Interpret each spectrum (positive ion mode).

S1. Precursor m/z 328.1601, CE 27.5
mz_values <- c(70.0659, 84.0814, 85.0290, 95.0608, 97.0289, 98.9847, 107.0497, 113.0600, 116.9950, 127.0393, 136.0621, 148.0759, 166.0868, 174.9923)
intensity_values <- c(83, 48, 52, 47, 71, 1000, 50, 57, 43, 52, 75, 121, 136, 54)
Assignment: By mass alone: 166.0868 C9H12NO2+, 136.0621 C5H6N5+, 127.0393 C6H7O3+, 113.0600 C6H9O2+, 97.0289 C5H5O2+, 85.0290 C4H5O2+.

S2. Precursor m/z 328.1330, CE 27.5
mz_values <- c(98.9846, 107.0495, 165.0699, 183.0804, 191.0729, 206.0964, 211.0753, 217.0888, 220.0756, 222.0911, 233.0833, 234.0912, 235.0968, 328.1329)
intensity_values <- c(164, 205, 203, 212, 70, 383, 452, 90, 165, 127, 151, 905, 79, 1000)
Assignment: Ion C22H18NO2+, likely [M+H]+ of C22H17NO2; structure open.
Peaks:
328.1329: C22H18NO2+ precursor
234.0912: C16H12NO+ (loss of C6H6O)
233.0833: C16H11NO+•
222.0911: C15H12NO+
220.0756: C15H10NO+
211.0753: C14H11O2+
206.0964: C15H12N+
183.0804: C13H11O+
165.0699: C13H9+
107.0495: C7H7O+

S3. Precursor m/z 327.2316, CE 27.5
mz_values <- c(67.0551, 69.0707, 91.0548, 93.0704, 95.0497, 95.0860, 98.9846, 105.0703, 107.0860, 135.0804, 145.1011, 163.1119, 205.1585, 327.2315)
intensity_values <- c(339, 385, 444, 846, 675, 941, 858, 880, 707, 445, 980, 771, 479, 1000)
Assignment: Ion C22H31O2+, likely [M+H]+ of C22H30O2; structure open.
Peaks:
327.2315: C22H31O2+ precursor
205.1585: C14H21O+
163.1119: C11H15O+
145.1011: C11H13+
135.0804: C9H11O+
107.0860: C8H11+
105.0703: C8H9+
95.0860: C7H11+
95.0497: C6H7O+
93.0704: C7H9+
91.0548: C7H7+
69.0707: C5H9+
67.0551: C5H7+

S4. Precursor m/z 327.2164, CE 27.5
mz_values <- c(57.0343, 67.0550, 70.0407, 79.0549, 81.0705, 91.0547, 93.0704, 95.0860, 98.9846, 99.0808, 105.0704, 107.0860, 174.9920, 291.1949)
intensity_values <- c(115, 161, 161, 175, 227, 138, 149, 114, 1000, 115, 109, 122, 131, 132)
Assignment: Ion C18H31O5+, likely [M+H]+ of C18H30O5; structure open.
Peaks:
107.0860: C8H11+
105.0704: C8H9+
99.0808: C6H11O+
95.0860: C7H11+
93.0704: C7H9+
91.0547: C7H7+
81.0705: C6H9+
79.0549: C6H7+
67.0550: C5H7+
57.0343: C3H5O+

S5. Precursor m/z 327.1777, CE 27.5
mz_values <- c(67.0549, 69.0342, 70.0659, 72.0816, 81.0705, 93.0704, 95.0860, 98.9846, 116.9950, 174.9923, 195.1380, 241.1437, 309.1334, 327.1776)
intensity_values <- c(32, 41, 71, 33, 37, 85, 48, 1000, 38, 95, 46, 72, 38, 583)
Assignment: By mass alone: 93.0704 C7H9+. Formula candidates: C15H28NaO6+ 0.11.

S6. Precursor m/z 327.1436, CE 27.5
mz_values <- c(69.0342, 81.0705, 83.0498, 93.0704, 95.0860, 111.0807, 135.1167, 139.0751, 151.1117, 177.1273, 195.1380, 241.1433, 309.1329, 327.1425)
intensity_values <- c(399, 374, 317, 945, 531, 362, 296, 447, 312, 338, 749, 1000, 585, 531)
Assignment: Precursor loses H2O to 309.1329, C3H2O3 to 241.1433, C6H8O6 to 151.1117. By mass alone: 151.1117 C10H15O+, 135.1167 C10H15+, 111.0807 C7H11O+, 95.0860 C7H11+, 93.0704 C7H9+, 83.0498 C5H7O+, 81.0705 C6H9+.

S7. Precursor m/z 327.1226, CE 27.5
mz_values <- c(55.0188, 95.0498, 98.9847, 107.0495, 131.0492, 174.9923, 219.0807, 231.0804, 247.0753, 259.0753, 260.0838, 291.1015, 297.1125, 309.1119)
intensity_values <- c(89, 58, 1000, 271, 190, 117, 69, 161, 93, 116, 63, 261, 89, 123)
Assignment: Ion formula C19H19O5+; adduct and structure open.

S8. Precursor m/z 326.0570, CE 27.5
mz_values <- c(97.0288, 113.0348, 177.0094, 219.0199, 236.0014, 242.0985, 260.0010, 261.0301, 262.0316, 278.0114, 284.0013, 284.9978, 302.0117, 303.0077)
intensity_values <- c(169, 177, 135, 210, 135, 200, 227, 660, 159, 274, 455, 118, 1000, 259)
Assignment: By mass alone: 113.0348 C4H5N2O2+, 97.0288 C5H5O2+.

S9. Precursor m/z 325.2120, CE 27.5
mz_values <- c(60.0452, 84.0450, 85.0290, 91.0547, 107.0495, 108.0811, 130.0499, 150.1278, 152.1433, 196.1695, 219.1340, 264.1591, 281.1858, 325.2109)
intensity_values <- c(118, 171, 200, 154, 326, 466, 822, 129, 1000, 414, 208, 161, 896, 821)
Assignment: Precursor loses C5H7NO3 to 196.1695. By mass alone: 152.1433 C10H18N+, 150.1278 C10H16N+, 130.0499 C5H8NO3+, 108.0811 C7H10N+, 107.0495 C7H7O+, 91.0547 C7H7+, 85.0290 C4H5O2+, 84.0450 C4H6NO+. Often a marker: 91.0547 (benzyl or tropylium), 84.0450 (glutamate or glutamine fragment); isomers are possible.

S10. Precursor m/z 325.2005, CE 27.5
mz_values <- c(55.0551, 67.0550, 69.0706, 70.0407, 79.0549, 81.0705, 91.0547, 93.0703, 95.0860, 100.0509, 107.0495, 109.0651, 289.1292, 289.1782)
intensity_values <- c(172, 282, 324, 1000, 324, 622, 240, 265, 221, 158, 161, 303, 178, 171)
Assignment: Ion C18H29O5+, likely [M+H]+ of C18H28O5; structure open.
Peaks:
109.0651: C7H9O+
107.0495: C7H7O+
95.0860: C7H11+
93.0703: C7H9+
91.0547: C7H7+
81.0705: C6H9+
79.0549: C6H7+
69.0706: C5H9+
67.0550: C5H7+
55.0551: C4H7+
Structure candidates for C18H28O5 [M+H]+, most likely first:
Hymeglusin, CC(=CC(=O)O)C=C(C)CC(C)CCCCC1OC(=O)C1CO (17%)
other (83%)

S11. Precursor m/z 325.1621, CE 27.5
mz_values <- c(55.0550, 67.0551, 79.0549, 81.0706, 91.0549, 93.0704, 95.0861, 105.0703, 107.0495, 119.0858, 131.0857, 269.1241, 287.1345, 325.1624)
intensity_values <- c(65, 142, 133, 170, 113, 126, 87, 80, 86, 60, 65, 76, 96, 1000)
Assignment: By mass alone: 131.0857 C10H11+, 119.0858 C9H11+, 107.0495 C7H7O+, 105.0703 C8H9+, 95.0861 C7H11+, 93.0704 C7H9+, 91.0549 C7H7+, 81.0706 C6H9+, 79.0549 C6H7+. Often a marker: 91.0549 (benzyl or tropylium); isomers are possible.

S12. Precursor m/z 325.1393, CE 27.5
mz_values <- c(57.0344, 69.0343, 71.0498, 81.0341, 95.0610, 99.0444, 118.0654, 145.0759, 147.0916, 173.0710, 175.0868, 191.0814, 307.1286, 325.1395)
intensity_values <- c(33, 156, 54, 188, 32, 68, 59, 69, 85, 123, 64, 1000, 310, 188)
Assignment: [M+H]+ of C15H20N2O6, probably Quinoxalinedione + 2Methyl +, Cc1cc2[nH]c(=O)c(=O)n(CC(O)C(O)C(O)CO)c2cc1C. Class: Diazanaphthalenes.
Peaks:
325.1395: C15H21N2O6+ precursor
191.0814: C10H11N2O2+
175.0868: C10H11N2O+
173.0710: C10H9N2O+
147.0916: C9H11N2+
145.0759: C9H9N2+
118.0654: C8H8N+
99.0444: C5H7O2+
81.0341: C5H5O+
71.0498: C4H7O+
69.0343: C4H5O+
Structure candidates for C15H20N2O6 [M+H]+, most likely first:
Quinoxalinedione + 2Methyl +, Cc1cc2[nH]c(=O)c(=O)n(CC(O)C(O)C(O)CO)c2cc1C (83%)
other (17%)

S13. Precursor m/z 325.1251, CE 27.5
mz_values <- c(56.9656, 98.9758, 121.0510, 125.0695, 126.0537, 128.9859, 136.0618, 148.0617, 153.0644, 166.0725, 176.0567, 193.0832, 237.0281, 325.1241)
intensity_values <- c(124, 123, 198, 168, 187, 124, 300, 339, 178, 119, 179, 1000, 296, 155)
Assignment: Ion C12H17N6O5+, likely [M+H]+ of C12H16N6O5; structure open.
Peaks:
325.1241: C12H17N6O5+ precursor
193.0832: C7H9N6O+
166.0725: C6H8N5O+
126.0537: C4H6N4O+•
121.0510: C5H5N4+

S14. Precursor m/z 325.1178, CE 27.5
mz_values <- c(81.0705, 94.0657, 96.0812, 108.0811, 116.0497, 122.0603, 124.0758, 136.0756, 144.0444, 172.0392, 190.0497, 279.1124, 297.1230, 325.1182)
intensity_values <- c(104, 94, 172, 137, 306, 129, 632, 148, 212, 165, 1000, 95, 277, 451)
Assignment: Ion formula probably C18H17N2O4+.
Peaks:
325.1182: C18H17N2O4+ precursor
190.0497: C10H8NO3+
172.0392: C10H6NO2+
144.0444: C9H6NO+
136.0756: C8H10NO+
124.0758: C7H10NO+
122.0603: C7H8NO+
116.0497: C8H6N+
108.0811: C7H10N+
96.0812: C6H10N+
94.0657: C6H8N+
81.0705: C6H9+

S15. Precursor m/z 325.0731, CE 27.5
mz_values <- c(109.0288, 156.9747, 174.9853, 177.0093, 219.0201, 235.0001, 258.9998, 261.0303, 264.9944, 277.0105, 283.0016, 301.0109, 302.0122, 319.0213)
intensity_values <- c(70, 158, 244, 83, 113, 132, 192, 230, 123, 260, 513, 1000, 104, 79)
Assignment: By mass alone: 109.0288 C6H5O2+.

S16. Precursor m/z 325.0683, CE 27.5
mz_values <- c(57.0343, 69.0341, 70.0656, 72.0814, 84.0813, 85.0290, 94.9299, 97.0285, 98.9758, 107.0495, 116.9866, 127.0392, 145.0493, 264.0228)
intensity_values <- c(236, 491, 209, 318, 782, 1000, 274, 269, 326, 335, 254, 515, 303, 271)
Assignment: By mass alone: 127.0392 C6H7O3+, 107.0495 C7H7O+, 97.0285 C5H5O2+, 85.0290 C4H5O2+, 84.0813 C5H10N+, 72.0814 C4H10N+, 70.0656 C4H8N+, 69.0341 C4H5O+. Often a marker: 84.0813 (lysine or pipecolate immonium), 70.0656 (proline immonium); isomers are possible.

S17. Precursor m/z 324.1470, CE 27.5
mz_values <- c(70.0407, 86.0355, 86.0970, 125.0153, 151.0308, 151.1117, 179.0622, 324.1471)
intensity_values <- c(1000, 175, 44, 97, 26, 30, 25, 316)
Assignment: Ion C16H23ClN3O2+, likely [M+H]+ of C16H22ClN3O2; structure open. Class: Benzene and substituted derivatives.
Peaks:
324.1471: C16H23ClN3O2+ precursor
125.0153: C7H6Cl+
86.0970: C5H12N+
Structure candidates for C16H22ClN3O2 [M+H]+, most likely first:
CC(C)(C)C(O)(CC(O)c1ccc(Cl)cc1)Cn1cncn1 (29%)
other (71%)

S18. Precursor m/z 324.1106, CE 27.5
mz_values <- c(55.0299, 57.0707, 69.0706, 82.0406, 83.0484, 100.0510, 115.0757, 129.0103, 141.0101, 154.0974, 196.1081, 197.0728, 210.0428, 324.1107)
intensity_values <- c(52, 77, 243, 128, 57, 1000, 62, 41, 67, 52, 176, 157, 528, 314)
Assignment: Formula candidates: C15H19ClN3O3+ 0.60; C14H19N3O4P+ 0.21. If right, neutral C15H18ClN3O3, [M+H]+. Under C15H19ClN3O3+: fragments: 210.0428 C9H9ClN3O+, 197.0728 C11H14ClO+, 196.1081 C9H14N3O2+, 154.0974 C7H12N3O+, 141.0101 C7H6ClO+, 129.0103 C6H6ClO+, 115.0757 C6H11O2+, 100.0510 C3H6N3O+, 82.0406 C3H4N3+, 69.0706 C5H9+, 57.0707 C4H9+, 55.0299 C2H3N2+.

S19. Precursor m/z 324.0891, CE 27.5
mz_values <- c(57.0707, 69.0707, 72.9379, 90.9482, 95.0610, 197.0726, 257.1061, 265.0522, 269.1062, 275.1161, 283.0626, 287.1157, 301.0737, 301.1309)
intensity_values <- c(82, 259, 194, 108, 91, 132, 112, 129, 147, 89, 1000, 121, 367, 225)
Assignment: Reads as iron adduct ion (FeC14H22NO4+).

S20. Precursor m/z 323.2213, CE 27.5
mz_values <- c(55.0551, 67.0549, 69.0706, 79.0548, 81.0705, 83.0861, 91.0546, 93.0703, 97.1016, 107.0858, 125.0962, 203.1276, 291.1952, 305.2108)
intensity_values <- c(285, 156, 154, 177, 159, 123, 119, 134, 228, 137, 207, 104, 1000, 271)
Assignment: Ion formula C19H31O4+; adduct and structure open.
Peaks:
203.1276: C10H19O4+
125.0962: C8H13O+
107.0858: C8H11+
97.1016: C7H13+
93.0703: C7H9+
91.0546: C7H7+
83.0861: C6H11+
81.0705: C6H9+
79.0548: C6H7+
69.0706: C5H9+
67.0549: C5H7+
55.0551: C4H7+

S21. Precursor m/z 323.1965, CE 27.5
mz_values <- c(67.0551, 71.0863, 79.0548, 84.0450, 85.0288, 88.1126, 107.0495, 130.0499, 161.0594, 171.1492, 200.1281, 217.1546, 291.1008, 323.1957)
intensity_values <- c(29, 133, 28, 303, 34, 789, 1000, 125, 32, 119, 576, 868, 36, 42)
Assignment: Ion C17H27N2O4+, likely [M+H]+ of C17H26N2O4; structure open.
Peaks:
323.1957: C17H27N2O4+ precursor
217.1546: C10H21N2O3+
200.1281: C10H18NO3+
171.1492: C9H19N2O+
130.0499: C5H8NO3+
107.0495: C7H7O+
88.1126: C5H14N+
84.0450: C4H6NO+
71.0863: C5H11+

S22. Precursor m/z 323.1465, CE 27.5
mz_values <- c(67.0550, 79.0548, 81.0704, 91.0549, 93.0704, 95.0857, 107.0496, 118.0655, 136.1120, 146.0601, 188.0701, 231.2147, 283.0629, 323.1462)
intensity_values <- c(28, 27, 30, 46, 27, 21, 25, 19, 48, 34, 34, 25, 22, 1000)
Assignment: Ion formula probably C15H24NaO6+.
Peaks:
323.1462: C15H24NaO6+ precursor
107.0496: C7H7O+
95.0857: C7H11+
93.0704: C7H9+
91.0549: C7H7+
81.0704: C6H9+
79.0548: C6H7+
67.0550: C5H7+

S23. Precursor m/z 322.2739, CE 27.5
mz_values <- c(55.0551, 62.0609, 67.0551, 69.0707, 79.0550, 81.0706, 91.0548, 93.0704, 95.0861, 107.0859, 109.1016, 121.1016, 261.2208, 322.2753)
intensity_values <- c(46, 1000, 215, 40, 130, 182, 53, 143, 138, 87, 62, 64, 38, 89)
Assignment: Tentatively the lipid NAE 18:3 (C20H35NO2, [M+H]+).
Peaks:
322.2753: C20H36NO2+ precursor
121.1016: C9H13+
109.1016: C8H13+
107.0859: C8H11+
95.0861: C7H11+
93.0704: C7H9+
91.0548: C7H7+
81.0706: C6H9+
79.0550: C6H7+
69.0707: C5H9+
67.0551: C5H7+
62.0609: C2H8NO+
55.0551: C4H7+

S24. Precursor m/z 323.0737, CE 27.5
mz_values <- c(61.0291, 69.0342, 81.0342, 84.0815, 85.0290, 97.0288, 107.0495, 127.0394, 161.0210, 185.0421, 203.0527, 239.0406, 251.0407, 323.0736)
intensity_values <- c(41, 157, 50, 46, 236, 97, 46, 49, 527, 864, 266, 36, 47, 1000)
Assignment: [M+Na]+ of C13H16O8; a weak lead is Benzoic acid + 1O, O-Hex, O=C(O)c1ccccc1OC1OC(CO)C(O)C(O)C1O or something close to it. Class: Organooxygen compounds.
Peaks:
323.0736: C13H16NaO8+ precursor
203.0527: C6H12NaO6+
185.0421: C6H10NaO5+
161.0210: C7H6NaO3+
127.0394: C6H7O3+
107.0495: C7H7O+
97.0288: C5H5O2+
85.0290: C4H5O2+
81.0342: C5H5O+
69.0342: C4H5O+
61.0291: C2H5O2+
Structure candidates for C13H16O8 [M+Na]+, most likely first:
Benzoic acid + 1O, O-Hex, O=C(O)c1ccccc1OC1OC(CO)C(O)C(O)C1O (13%)
glucosyl salicylate, O=C(OC1OC(CO)C(O)C(O)C1O)c1ccccc1O (6%)
other (81%)

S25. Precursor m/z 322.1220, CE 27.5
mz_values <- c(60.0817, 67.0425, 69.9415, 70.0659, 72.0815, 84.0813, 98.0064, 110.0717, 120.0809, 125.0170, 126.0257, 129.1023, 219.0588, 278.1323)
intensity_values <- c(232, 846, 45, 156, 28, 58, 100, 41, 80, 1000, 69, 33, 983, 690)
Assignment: Precursor loses CO2 to 278.1323. By mass alone: 120.0809 C8H10N+, 84.0813 C5H10N+.

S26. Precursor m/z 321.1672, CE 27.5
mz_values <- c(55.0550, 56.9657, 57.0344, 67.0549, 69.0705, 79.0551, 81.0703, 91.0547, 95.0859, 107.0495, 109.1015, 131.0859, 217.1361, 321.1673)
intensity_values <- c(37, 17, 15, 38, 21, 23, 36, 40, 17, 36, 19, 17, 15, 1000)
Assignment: Ion formula probably C16H26NaO5+.
Peaks:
321.1673: C16H26NaO5+ precursor
131.0859: C10H11+
109.1015: C8H13+
107.0495: C7H7O+
95.0859: C7H11+
91.0547: C7H7+
81.0703: C6H9+
79.0551: C6H7+
69.0705: C5H9+
67.0549: C5H7+
57.0344: C3H5O+
55.0550: C4H7+

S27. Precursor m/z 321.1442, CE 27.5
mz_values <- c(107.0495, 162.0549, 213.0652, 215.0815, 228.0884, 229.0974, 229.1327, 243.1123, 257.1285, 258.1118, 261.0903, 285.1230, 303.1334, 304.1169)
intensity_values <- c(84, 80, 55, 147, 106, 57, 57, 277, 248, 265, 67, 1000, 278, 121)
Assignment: Ion formula probably C16H21N2O5+.

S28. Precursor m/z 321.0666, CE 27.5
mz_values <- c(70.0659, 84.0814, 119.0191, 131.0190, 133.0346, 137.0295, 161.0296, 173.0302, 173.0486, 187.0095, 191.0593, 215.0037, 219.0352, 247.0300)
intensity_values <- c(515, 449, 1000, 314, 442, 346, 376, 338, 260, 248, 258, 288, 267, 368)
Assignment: By mass alone: 84.0814 C5H10N+. Often a marker: 84.0814 (lysine or pipecolate immonium); isomers are possible.

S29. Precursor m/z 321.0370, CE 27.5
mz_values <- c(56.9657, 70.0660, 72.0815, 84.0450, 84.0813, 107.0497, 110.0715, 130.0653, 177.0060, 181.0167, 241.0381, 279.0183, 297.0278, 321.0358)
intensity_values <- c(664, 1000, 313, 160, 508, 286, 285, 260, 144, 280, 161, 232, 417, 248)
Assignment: By mass alone: 130.0653 C9H8N+, 110.0715 C5H8N3+, 107.0497 C7H7O+, 84.0813 C5H10N+, 84.0450 C4H6NO+, 72.0815 C4H10N+. Often a marker: 130.0653 (indole methylene), 110.0715 (histidine immonium), 84.0813 (lysine or pipecolate immonium); isomers are possible.

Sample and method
Source given for the study: Cucurbita moschata
Acquired on: Q Exactive
Title: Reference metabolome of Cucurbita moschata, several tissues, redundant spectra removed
